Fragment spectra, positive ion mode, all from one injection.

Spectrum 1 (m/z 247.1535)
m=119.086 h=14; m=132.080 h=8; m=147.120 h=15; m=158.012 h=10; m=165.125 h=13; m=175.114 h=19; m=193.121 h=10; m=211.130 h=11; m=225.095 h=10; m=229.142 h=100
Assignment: Best ion formula, uncertain: C12H23O5+. This scan alone may not settle the call. Elutes at 3.5 min.
Peak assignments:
  193.121 = C12H17O2+
  229.142 = C12H21O4+

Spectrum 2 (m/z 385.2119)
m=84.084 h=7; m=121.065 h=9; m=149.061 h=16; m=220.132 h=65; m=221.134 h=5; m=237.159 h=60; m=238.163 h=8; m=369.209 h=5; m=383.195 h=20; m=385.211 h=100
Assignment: Best ion formula, uncertain: C22H29N2O4+. Elutes at 3.5 min.
Peak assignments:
  121.065 = C8H9O+
  220.132 = C13H18NO2+
  237.159 = C13H21N2O2+
  385.211 = C22H29N2O4+ (precursor)

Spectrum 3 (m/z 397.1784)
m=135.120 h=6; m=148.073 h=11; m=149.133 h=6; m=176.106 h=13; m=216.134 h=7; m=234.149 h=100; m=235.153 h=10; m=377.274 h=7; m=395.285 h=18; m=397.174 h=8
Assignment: Best ion formula, uncertain: C19H29N2O5S+. Class: Carboxylic acids and derivatives. This scan alone may not settle the call. Elutes at 3.5 min.
Peak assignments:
  149.133 = C11H17+
  176.106 = C11H14NO+
  234.149 = C14H20NO2+
  397.174 = C19H29N2O5S+ (precursor)

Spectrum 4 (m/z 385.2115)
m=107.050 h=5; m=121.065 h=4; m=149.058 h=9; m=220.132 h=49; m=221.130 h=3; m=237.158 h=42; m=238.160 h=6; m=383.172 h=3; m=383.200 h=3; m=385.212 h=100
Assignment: Best ion formula, uncertain: C22H29N2O4+. This scan alone may not settle the call. Elutes at 3.5 min.
Peak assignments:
  121.065 = C8H9O+
  149.058 = C9H9O2+
  220.132 = C13H18NO2+
  221.130 = C17H17+
  237.158 = C13H21N2O2+
  385.212 = C22H29N2O4+ (precursor)

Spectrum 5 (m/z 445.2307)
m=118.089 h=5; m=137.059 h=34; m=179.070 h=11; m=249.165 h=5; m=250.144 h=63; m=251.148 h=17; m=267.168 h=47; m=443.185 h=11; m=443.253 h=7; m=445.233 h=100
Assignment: C24H33N2O6+; most likely C24H32N2O6 as [M+H]+. No structure assigned. Elutes at 3.5 min.
Candidates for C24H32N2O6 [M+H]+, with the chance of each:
  JBIR-94, COc1cc(CCC(=O)NCCCCNC(=O)CCc2ccc(O)c(OC)c2)ccc1O, p=0.40
  not listed, p=0.60
Peak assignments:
  137.059 = C8H9O2+
  179.070 = C10H11O3+
  250.144 = C17H18N2+•
  267.168 = C14H23N2O3+
  445.233 = C24H33N2O6+ (precursor)

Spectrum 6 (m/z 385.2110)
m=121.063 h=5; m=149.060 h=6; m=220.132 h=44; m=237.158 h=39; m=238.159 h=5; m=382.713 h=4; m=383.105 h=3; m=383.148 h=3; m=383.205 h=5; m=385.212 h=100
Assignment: Best ion formula, uncertain: C22H29N2O4+. Elutes at 3.5 min.
Peak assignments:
  220.132 = C13H18NO2+
  237.158 = C13H21N2O2+
  385.212 = C22H29N2O4+ (precursor)

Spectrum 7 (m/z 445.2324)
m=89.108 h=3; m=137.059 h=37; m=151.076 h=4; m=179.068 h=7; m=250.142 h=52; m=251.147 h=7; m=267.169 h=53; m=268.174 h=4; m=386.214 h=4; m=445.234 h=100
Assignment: Tentatively JBIR-94, COc1cc(CCC(=O)NCCCCNC(=O)CCc2ccc(O)c(OC)c2)ccc1O (C24H32N2O6, [M+H]+). Class: Phenols. Elutes at 3.5 min.
Candidates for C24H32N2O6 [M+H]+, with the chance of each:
  JBIR-94, COc1cc(CCC(=O)NCCCCNC(=O)CCc2ccc(O)c(OC)c2)ccc1O, p=0.51
  not listed, p=0.49
Peak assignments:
  137.059 = C8H9O2+
  179.068 = C10H11O3+
  250.142 = C14H20NO3+
  267.169 = C14H23N2O3+
  445.234 = C24H33N2O6+ (precursor)

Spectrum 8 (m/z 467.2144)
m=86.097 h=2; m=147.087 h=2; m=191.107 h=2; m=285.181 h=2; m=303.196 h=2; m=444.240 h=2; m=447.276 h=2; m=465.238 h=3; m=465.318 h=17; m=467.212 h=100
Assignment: Composition C24H32N2NaO6+; not identified further. This ion alone may not settle the call. Elutes at 3.5 min.

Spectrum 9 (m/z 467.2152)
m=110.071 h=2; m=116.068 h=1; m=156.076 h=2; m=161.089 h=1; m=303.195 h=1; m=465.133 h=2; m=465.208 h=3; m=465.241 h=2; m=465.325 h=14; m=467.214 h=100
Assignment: Best ion formula, uncertain: C24H32N2NaO6+. This ion alone may not settle the call. Elutes at 3.6 min.

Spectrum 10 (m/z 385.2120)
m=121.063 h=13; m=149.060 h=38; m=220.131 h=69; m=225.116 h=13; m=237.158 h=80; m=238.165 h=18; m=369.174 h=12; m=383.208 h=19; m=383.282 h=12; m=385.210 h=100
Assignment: Best ion formula, uncertain: C22H29N2O4+. Elutes at 3.6 min.
Peak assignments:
  121.063 = C8H9O+
  149.060 = C9H9O2+
  220.131 = C13H18NO2+
  237.158 = C13H21N2O2+
  238.165 = C13H22N2O2+•
  385.210 = C22H29N2O4+ (precursor)

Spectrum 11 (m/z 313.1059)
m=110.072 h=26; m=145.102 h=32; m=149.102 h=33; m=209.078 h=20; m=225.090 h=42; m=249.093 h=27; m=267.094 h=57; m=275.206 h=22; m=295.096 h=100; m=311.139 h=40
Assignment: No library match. No formula scored well. Elutes at 3.6 min.

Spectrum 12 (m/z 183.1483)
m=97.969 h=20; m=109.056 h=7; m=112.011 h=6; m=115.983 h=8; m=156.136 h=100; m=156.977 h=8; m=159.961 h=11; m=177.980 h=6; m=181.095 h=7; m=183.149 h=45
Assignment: Composition C10H19N2O+; not identified further. This scan alone may not settle the call. Much of the strong signal is not assigned to this ion. Elutes at 3.6 min.

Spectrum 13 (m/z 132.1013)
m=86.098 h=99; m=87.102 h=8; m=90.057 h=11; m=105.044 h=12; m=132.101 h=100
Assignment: Composition C6H14NO2+; not identified further. This scan alone may not settle the call. Elutes at 3.6 min.

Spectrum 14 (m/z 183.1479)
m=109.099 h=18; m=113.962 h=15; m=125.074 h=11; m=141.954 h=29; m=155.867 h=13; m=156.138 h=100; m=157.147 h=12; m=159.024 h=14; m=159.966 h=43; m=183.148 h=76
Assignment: Composition C10H19N2O+; not identified further. This scan alone may not settle the call. Elutes at 3.6 min.

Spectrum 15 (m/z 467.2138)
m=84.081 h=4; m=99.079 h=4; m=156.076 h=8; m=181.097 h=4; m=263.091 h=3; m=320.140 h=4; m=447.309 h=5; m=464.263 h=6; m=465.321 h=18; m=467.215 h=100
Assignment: Composition C24H32N2NaO6+; not identified further. This ion alone may not settle the call. Elutes at 3.6 min.

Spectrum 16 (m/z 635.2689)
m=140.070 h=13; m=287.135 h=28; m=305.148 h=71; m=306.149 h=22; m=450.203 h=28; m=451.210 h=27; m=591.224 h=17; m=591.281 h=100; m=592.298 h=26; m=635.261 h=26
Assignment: C33H39N4O9+; most likely C33H38N4O9 as [M+H]+. No structure assigned. Elutes at 3.6 min.
Candidates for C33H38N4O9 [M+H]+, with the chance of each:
  CCC1=C(C(=O)O)C(=CC2=NC(=Cc3[nH]c(CC4NC(=O)C(C)=C4C(C)O)c(C)c3CCC(=O)O)C(CCC(=O)O)=C2C)NC1=O (in silico), p=0.07
  C=CC1=C(C)C(Cc2[nH]c(C3c4[nH]c(CC5NC(=O)C(C)=C5C(O)CO)c(C)c4C(=O)C3C(=O)O)c(CCC(=O)O)c2C)NC1=O (in silico), p=0.03
  not listed, p=0.90
Peak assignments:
  140.070 = C7H10NO2+
  305.148 = C16H21N2O4+
  450.203 = C30H28NO3+
  591.281 = C32H39N4O7+
  635.261 = C33H39N4O9+ (precursor)

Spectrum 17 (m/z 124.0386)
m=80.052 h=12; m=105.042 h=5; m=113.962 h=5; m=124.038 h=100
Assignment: Best ion formula, uncertain: C6H6NO2+. Elutes at 3.6 min.

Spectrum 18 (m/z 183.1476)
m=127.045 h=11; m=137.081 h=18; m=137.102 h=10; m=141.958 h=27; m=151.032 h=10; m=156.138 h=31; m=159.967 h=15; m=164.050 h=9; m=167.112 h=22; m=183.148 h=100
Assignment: Composition C10H19N2O+; not identified further. This scan alone may not settle the call. Elutes at 3.6 min.

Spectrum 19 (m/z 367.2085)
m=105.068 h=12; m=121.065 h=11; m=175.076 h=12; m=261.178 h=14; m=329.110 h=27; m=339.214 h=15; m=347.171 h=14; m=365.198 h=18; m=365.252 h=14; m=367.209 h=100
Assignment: Best ion formula, uncertain: C20H31O6+. This scan alone may not settle the call. Elutes at 3.7 min.

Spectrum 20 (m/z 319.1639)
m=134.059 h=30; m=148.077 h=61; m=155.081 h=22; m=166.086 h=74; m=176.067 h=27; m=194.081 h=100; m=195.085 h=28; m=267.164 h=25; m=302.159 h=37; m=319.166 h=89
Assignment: C17H23N2O4+; most likely C17H22N2O4 as [M+H]+. No structure assigned. Elutes at 3.7 min.

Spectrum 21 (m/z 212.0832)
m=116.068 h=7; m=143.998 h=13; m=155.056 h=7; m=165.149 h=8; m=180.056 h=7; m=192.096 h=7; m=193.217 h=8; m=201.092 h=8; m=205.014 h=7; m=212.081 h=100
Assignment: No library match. No formula scored well. Mass differences fit CH4O to 180.056. Elutes at 3.7 min.

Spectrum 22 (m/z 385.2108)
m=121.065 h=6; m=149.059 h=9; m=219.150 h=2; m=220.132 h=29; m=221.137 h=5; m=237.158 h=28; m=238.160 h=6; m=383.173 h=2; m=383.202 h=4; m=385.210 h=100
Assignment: Best ion formula, uncertain: C22H29N2O4+. This scan alone may not settle the call. Elutes at 3.7 min.
Peak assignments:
  121.065 = C8H9O+
  149.059 = C9H9O2+
  220.132 = C13H18NO2+
  237.158 = C13H21N2O2+
  385.210 = C22H29N2O4+ (precursor)

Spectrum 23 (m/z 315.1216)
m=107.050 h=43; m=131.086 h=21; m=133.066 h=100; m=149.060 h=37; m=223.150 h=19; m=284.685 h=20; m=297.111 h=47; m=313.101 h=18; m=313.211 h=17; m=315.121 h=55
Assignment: C18H19O5+; most likely C18H18O5 as [M+H]+. No structure assigned. Elutes at 3.8 min.

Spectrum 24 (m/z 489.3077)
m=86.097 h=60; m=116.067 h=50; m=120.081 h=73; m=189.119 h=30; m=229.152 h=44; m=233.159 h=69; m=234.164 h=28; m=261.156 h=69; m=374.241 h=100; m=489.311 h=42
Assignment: Best ion formula, uncertain: C26H41N4O5+. This scan alone may not settle the call. Elutes at 3.8 min.
Peak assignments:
  86.097 = C5H12N+
  120.081 = C8H10N+
  229.152 = C11H21N2O3+
  233.159 = C9H21N4O3+
  374.241 = C21H32N3O3+

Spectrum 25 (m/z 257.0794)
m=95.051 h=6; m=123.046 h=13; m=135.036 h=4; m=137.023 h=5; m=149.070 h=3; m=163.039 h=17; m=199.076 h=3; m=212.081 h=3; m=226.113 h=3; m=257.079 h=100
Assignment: Composition C15H13O4+; not identified further. Elutes at 3.8 min.

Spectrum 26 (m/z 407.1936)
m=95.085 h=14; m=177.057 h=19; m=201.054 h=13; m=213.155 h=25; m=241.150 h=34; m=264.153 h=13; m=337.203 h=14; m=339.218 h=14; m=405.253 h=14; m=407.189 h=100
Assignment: Best ion formula, uncertain: C22H28N2NaO4+. This ion alone may not settle the call. Elutes at 3.8 min.

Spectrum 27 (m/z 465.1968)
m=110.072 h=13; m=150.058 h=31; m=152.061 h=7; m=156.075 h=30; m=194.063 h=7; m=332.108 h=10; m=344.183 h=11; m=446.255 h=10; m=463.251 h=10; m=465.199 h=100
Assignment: Best ion formula, uncertain: C24H30N2NaO6+. This ion alone may not settle the call. Elutes at 3.8 min.

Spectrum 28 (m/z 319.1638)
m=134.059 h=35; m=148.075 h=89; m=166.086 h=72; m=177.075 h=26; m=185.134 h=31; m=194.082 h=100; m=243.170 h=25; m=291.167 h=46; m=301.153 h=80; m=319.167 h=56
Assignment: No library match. Candidate ion formulas, none certain: C17H23N2O4+ 0.80. The first would be C17H22N2O4 as [M+H]+. Assuming C17H23N2O4+: fragment formulas: 301.153 C17H21N2O3+, 291.167 C16H23N2O3+, 166.086 C9H12NO2+, 148.075 C9H10NO+, 134.059 C8H8NO+. Mass differences fit H2O to 301.153, CO to 291.167. Elutes at 3.9 min.

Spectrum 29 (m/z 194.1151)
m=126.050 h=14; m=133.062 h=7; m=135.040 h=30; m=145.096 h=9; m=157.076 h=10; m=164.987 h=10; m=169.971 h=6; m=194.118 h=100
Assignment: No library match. No formula scored well. Mass differences fit C3H9N to 135.040. Elutes at 3.9 min.

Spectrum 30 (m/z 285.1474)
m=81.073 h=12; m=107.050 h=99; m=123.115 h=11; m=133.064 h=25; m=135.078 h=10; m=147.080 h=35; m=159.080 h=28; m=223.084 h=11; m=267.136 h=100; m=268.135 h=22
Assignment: Composition C18H21O3+; not identified further. Elutes at 3.9 min.
Candidates, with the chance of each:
  Enterodiol, OCC(Cc1cccc(O)c1)C(CO)Cc1cccc(O)c1 as [M+H-H2O]+, p=0.25
  Oc1cccc(CC2COCC2Cc2cccc(O)c2)c1 as [M+H]+, p=0.04
  16-Ketoestrone, CC12CCC3c4ccc(O)cc4CCC3C1CC(=O)C2=O as [M+H]+, p=0.03
  not listed, p=0.68
Peak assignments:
  123.115 = C9H15+
  133.064 = C9H9O+
  147.080 = C10H11O+
  159.080 = C11H11O+
  267.136 = C18H19O2+

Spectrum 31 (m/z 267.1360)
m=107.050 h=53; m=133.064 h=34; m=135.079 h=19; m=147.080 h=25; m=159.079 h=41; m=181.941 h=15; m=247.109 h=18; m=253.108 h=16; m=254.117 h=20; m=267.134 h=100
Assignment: Best ion formula, uncertain: C18H19O2+. Elutes at 3.9 min.

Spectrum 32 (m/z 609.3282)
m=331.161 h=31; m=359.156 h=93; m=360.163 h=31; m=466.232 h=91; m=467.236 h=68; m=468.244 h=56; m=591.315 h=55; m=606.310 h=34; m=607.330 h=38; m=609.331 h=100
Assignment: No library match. Candidate ion formulas, none certain: C36H46N2NaO5+ 0.14. Mass differences fit H2O to 591.315. Elutes at 3.9 min.

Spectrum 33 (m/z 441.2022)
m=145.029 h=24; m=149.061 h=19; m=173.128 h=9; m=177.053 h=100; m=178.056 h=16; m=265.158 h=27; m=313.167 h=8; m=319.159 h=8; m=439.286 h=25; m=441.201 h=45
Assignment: [M+H]+ of C24H28N2O6; probably Diferuloyl putrescine, COc1cc(C=CC(=O)NCCCCNC(=O)C=Cc2ccc(O)c(OC)c2)ccc1O or a near isomer. Class: Cinnamic acids and derivatives. Elutes at 3.9 min.
Candidates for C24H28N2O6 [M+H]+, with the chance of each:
  Diferuloyl putrescine, COc1cc(C=CC(=O)NCCCCNC(=O)C=Cc2ccc(O)c(OC)c2)ccc1O, p=0.43
  not listed, p=0.57
Peak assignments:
  173.128 = C8H17N2O2+
  177.053 = C10H9O3+
  265.158 = C19H21O+
  313.167 = C22H21N2+
  441.201 = C24H29N2O6+ (precursor)

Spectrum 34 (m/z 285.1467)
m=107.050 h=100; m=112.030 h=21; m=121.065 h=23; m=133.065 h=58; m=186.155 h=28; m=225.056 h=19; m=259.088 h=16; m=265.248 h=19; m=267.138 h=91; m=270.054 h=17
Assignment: Composition C18H21O3+; not identified further. Elutes at 3.9 min.

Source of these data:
Organism or sample type: Mus musculus
Instrument: maXis
Preparation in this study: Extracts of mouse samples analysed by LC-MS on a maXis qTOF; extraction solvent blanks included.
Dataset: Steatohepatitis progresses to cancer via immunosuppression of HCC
